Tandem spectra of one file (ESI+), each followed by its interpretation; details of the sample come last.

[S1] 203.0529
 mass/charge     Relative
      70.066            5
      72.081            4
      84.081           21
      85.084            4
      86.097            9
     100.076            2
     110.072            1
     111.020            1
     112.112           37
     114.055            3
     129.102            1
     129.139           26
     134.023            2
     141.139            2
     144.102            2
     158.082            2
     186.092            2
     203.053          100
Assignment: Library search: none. No confident formula. Observed at 1.7 min.

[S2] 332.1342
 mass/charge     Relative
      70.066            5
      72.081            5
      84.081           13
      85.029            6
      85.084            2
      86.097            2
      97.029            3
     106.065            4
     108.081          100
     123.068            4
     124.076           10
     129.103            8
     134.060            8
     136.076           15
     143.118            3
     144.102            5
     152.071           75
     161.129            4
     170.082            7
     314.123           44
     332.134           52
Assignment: [M+H]+ of C14H21NO8; a weak lead is Pyridoxine + O-Hex, Cc1ncc(COC2OC(CO)C(O)C(O)C2O)c(CO)c1O or something close to it. Likely class: Pyridines and derivatives. Confidence 0.67. Observed at 1.7 min.
Possible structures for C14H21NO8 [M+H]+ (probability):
- Pyridoxine + O-Hex, Cc1ncc(COC2OC(CO)C(O)C(O)C2O)c(CO)c1O (0.24)
- Cc1ncc(COCC2OC(O)C(O)C(O)C2O)c(CO)c1O (0.06)
- Cc1ncc(COC2(CO)OC(CO)C(O)C2O)c(CO)c1O (0.04)
- other (0.66)
Fragment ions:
- 332.134 precursor
- 314.123 C14H20NO7+ loss of H2O
- 170.082 C8H12NO3+
- 152.071 C8H10NO2+
- 144.102 C7H14NO2+
- 136.076 C8H10NO+
- 134.060 C8H8NO+
- 124.076 C7H10NO+
- 108.081 C7H10N+
- 106.065 C7H8N+
- 85.029 C4H5O2+
- 84.081 C5H10N+
- 72.081 C4H10N+
- 70.066 C4H8N+

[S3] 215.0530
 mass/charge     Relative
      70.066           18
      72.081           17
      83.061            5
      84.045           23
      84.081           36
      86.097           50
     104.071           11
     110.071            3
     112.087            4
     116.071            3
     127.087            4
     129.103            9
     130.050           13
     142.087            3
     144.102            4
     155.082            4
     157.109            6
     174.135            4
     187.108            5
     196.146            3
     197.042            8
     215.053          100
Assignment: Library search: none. Ranked ion formulas (unconfirmed): C5H15N2O3S2+, score 0.39. Mass differences fit H2O to 197.042. By mass alone: 84.045 C4H6NO+, 83.061 C4H7N2+. Observed at 1.7 min.

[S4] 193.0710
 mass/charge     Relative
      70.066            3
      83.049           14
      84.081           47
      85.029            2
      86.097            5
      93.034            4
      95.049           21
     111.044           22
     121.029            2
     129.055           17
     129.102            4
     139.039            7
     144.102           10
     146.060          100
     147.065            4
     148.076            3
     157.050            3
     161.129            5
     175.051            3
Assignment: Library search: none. No confident formula. Mass differences fit CH2O2 + H2O to 129.055. By mass alone: 129.055 C6H9O3+, 83.049 C5H7O+. Observed at 1.7 min.

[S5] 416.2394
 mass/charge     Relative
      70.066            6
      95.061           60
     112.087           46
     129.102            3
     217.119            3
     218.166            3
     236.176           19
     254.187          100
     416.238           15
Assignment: Ion C19H34N3O7+, likely [M+H]+ of C19H33N3O7; structure open. Confidence 0.79. Observed at 1.8 min.
Fragment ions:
- 416.238 precursor
- 254.187 C13H24N3O2+
- 236.176 C13H22N3O+
- 112.087 C5H10N3+
- 95.061 C5H7N2+
- 70.066 C4H8N+

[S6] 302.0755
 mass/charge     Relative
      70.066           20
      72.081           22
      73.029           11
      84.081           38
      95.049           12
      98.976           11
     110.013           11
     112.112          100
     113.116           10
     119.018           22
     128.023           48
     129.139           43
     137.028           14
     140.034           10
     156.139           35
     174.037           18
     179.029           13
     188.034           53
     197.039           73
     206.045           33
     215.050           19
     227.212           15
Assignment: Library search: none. No confident formula. By mass alone: 140.034 C6H6NO3+, 95.049 C6H7O+, 84.081 C5H10N+, 73.029 C3H5O2+, 72.081 C4H10N+, 70.066 C4H8N+. Observed at 1.8 min.

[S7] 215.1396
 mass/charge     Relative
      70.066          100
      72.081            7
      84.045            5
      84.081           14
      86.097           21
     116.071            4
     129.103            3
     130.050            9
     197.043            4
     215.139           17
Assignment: [M+H]+ of C10H18N2O3; probably H-Pro-Val-OH, CC(C)C(NC(=O)C1CCCN1)C(=O)O or a near isomer. Likely class: Carboxylic acids and derivatives. Confidence 0.76. Observed at 1.8 min.
Possible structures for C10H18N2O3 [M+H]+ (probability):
- H-Pro-Val-OH, CC(C)C(NC(=O)C1CCCN1)C(=O)O (0.76)
- other (0.24)
Fragment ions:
- 215.139 precursor
- 130.050 C5H8NO3+ loss of C5H11N
- 86.097 C5H12N+
- 84.081 C5H10N+
- 84.045 C4H6NO+
- 72.081 C4H10N+
- 70.066 C4H8N+

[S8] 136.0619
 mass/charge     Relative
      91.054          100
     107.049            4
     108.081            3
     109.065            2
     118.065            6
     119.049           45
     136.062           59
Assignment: Composition C5H6N5+; not identified further. Some main peaks are unassigned, so the spectrum may be mixed. Observed at 1.9 min.

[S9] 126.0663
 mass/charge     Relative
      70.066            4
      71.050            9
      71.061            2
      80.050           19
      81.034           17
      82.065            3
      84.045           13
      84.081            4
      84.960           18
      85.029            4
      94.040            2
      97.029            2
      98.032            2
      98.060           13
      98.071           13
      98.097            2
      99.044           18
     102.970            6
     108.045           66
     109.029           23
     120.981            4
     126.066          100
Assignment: Ion C5H8N3O+, likely [M+H]+ of C5H7N3O; structure open. Observed at 1.9 min.

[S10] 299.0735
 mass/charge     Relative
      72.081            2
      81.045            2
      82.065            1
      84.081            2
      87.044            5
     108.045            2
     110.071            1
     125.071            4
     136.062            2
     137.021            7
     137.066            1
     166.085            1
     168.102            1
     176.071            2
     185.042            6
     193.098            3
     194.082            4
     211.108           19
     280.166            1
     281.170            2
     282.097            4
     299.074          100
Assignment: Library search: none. No confident formula. Mass differences fit C6H10O5 to 137.021. By mass alone: 136.062 C5H6N5+, 125.071 C6H9N2O+, 110.071 C5H8N3+, 108.045 C6H6NO+, 87.044 C4H7O2+, 84.081 C5H10N+, 82.065 C5H8N+, 81.045 C4H5N2+, 72.081 C4H10N+. Observed at 2.0 min.

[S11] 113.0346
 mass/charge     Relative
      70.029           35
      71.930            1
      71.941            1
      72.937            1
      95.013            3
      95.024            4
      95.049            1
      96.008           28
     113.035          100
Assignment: Likely Uracil, O=c1cc[nH]c(=O)[nH]1 (C4H4N2O2, [M+H]+). Likely class: Diazines. Confidence 0.79. Observed at 2.0 min.
Possible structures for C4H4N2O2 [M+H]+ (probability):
- Uracil, O=c1cc[nH]c(=O)[nH]1 (0.79)
- other (0.21)
Fragment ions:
- 113.035 precursor
- 96.008 C4H2NO2+ loss of NH3
- 95.024 C4H3N2O+ loss of H2O
- 70.029 C3H4NO+ loss of HNCO

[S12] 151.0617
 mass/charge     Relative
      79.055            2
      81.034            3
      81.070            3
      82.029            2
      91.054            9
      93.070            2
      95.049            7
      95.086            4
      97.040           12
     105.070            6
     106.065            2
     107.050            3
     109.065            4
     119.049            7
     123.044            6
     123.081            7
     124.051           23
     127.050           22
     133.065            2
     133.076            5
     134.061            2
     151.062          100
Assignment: Ion C6H7N4O+, likely [M+H]+ of C6H6N4O; structure open. Observed at 2.0 min.

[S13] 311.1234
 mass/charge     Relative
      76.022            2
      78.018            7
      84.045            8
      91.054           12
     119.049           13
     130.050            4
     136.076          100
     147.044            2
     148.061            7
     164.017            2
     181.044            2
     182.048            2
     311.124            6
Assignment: [M+H]+ of C14H18N2O6; probably tyrosylglutamic acid, NC(Cc1ccc(O)cc1)C(=O)NC(CCC(=O)O)C(=O)O or a near isomer. Likely class: Carboxylic acids and derivatives. Confidence 0.76. Observed at 2.1 min.
Possible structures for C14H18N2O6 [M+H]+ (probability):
- tyrosylglutamic acid, NC(Cc1ccc(O)cc1)C(=O)NC(CCC(=O)O)C(=O)O (0.76)
- other (0.24)
Fragment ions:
- 311.124 precursor
- 148.061 C5H10NO4+
- 136.076 C8H10NO+
- 119.049 C8H7O+
- 91.054 C7H7+
- 84.045 C4H6NO+

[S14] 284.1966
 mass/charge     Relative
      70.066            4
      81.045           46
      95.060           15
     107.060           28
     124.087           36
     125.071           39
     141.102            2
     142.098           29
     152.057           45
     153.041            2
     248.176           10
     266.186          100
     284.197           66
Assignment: Tentative composition C14H26N3O3+. A better scan would help confirm this. Confidence 0.89. Observed at 2.1 min.
Fragment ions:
- 284.197 precursor
- 266.186 C14H24N3O2+ loss of H2O
- 248.176 C14H22N3O+ loss of 2 H2O
- 142.098 C6H12N3O+
- 125.071 C6H9N2O+
- 124.087 C6H10N3+
- 107.060 C6H7N2+
- 95.060 C5H7N2+
- 81.045 C4H5N2+
- 70.066 C4H8N+

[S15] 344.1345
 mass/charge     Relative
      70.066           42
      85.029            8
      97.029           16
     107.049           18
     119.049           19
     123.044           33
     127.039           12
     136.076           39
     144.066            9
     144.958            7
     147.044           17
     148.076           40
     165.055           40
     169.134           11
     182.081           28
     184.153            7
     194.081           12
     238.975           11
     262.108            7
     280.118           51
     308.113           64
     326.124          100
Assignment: [M+H]+ of C15H21NO8; probably N-Fructosyl tyrosine, O=C(O)C(Cc1ccc(O)cc1)NCC1(O)OC(CO)C(O)C1O or a near isomer. Likely class: Carboxylic acids and derivatives. Confidence 0.86. Observed at 2.2 min.
Possible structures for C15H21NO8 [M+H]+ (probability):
- N-Fructosyl tyrosine, O=C(O)C(Cc1ccc(O)cc1)NCC1(O)OC(CO)C(O)C1O (0.17)
- N-(1-deoxy-fructopyranos-1-yl)-tyrosine betaine, O=C(O)C(Cc1ccc(O)cc1)NCC1(O)OCC(O)C(O)C1O (0.15)
- O=C(O)C(Cc1ccc(O)cc1)NCC(=O)C(O)C(O)C(O)CO (0.03)
- other (0.65)
Fragment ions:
- 326.124 C15H20NO7+ loss of H2O
- 308.113 C15H18NO6+ loss of 2 H2O
- 280.118 C14H18NO5+ loss of CH2O2 + H2O
- 262.108 C14H16NO4+ loss of CH6O4
- 194.081 C10H12NO3+
- 182.081 C9H12NO3+
- 165.055 C9H9O3+
- 148.076 C9H10NO+
- 147.044 C9H7O2+
- 144.066 C6H10NO3+
- 136.076 C8H10NO+
- 127.039 C6H7O3+
- 123.044 C7H7O2+
- 119.049 C8H7O+
- 107.049 C7H7O+
- 97.029 C5H5O2+
- 85.029 C4H5O2+
- 70.066 C4H8N+

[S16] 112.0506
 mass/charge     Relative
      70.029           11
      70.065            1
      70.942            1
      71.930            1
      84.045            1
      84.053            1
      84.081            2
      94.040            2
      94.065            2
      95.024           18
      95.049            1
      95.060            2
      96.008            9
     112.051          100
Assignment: Likely Cytosine, N=c1ccnc(O)[nH]1 (C4H5N3O, [M+H]+). Likely class: Diazines. Confidence 0.72. Observed at 2.2 min.
Possible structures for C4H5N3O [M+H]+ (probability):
- Cytosine, N=c1ccnc(O)[nH]1 (0.72)
- Isocytosine, Nc1nc(=O)cc[nH]1 (0.04)
- other (0.24)
Fragment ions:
- 112.051 precursor
- 95.024 C4H3N2O+ loss of NH3
- 94.040 C4H4N3+ loss of H2O
- 70.029 C3H4NO+ loss of CH2N2

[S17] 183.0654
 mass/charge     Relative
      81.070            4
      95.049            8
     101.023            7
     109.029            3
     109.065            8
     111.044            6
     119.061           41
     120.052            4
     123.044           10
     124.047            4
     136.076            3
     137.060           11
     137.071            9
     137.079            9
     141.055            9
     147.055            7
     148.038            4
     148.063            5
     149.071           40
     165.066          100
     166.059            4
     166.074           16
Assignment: Ion C9H11O4+, likely [M+H]+ of C9H10O4; structure open. Some main peaks are unassigned, so the spectrum may be mixed. Observed at 2.2 min.

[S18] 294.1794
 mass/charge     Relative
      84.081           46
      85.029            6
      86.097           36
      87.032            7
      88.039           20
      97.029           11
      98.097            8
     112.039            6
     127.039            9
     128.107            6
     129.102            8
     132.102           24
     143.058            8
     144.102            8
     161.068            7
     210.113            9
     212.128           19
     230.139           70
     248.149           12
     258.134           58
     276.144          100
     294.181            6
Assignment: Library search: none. Ranked ion formulas (unconfirmed): C13H25N3NaO3+, score 0.09. By mass alone: 144.102 C7H14NO2+, 132.102 C6H14NO2+, 129.102 C6H13N2O+, 128.107 C7H14NO+, 127.039 C6H7O3+, 112.039 C5H6NO2+, 98.097 C6H12N+, 97.029 C5H5O2+, 88.039 C3H6NO2+, 86.097 C5H12N+, 85.029 C4H5O2+, 84.081 C5H10N+. Observed at 2.2 min.

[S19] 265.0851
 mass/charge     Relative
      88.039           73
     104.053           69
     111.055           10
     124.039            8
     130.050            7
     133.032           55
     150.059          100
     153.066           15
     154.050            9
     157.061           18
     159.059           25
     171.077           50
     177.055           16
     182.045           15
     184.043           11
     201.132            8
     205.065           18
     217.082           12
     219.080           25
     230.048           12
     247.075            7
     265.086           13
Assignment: [M+H]+ of C9H16N2O5S; a weak lead is Asp-Met, CSCCC(NC(=O)C(N)CC(=O)O)C(=O)O or something close to it. Likely class: Carboxylic acids and derivatives. Confidence 0.64. Observed at 2.3 min.
Possible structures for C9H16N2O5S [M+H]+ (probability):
- Asp-Met, CSCCC(NC(=O)C(N)CC(=O)O)C(=O)O (0.64)
- other (0.36)
Fragment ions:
- 265.086 precursor
- 247.075 C9H15N2O4S+ loss of H2O
- 230.048 C9H12NO4S+ loss of H2O + NH3
- 219.080 C8H15N2O3S+ loss of CH2O2
- 217.082 C8H13N2O5+ loss of CH4S
- 205.065 C7H13N2O3S+ loss of C2H4O2
- 184.043 C8H10NO2S+ loss of CH7NO3
- 182.045 C8H8NO4+ loss of CH9NOS
- 171.077 C7H11N2O3+ loss of C2H6O2S
- 159.059 C6H11N2OS+
- 157.061 C6H9N2O3+
- 154.050 C7H8NO3+
- 153.066 C7H9N2O2+
- 150.059 C5H12NO2S+
- 133.032 C5H9O2S+
- 130.050 C5H8NO3+
- 124.039 C6H6NO2+
- 111.055 C5H7N2O+
- 104.053 C4H10NS+
- 88.039 C3H6NO2+

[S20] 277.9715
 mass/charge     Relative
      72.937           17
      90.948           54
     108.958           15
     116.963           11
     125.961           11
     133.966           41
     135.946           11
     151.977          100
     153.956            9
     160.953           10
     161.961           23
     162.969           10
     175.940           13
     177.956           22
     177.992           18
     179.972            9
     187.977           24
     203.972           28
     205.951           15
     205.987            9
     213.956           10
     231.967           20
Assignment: Reads as inorganic or metal-containing ion. Confidence 0.80. Observed at 2.3 min.

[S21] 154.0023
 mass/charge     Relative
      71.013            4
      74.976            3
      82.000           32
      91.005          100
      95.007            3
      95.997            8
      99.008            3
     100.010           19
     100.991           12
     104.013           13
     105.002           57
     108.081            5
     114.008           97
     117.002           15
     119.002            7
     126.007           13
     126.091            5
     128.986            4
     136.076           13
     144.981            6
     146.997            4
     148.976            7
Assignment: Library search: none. No confident formula. Mass differences fit CO to 126.007. Observed at 2.3 min.

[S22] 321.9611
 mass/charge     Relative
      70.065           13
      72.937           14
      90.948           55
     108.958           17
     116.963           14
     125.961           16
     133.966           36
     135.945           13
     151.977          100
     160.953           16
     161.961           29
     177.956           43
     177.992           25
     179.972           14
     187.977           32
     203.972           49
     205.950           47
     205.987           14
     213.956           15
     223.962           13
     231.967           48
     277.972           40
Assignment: Reads as inorganic or metal-containing ion. Confidence 0.80. Observed at 2.3 min.

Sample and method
Sample origin: Solanum lycopersicum
Mass spectrometer: Q Exactive
Material: Locular Tissue
Extract: methanol-water (1:1)
Method: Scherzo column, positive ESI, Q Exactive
Study: Tomato Endophyte Positive Mode
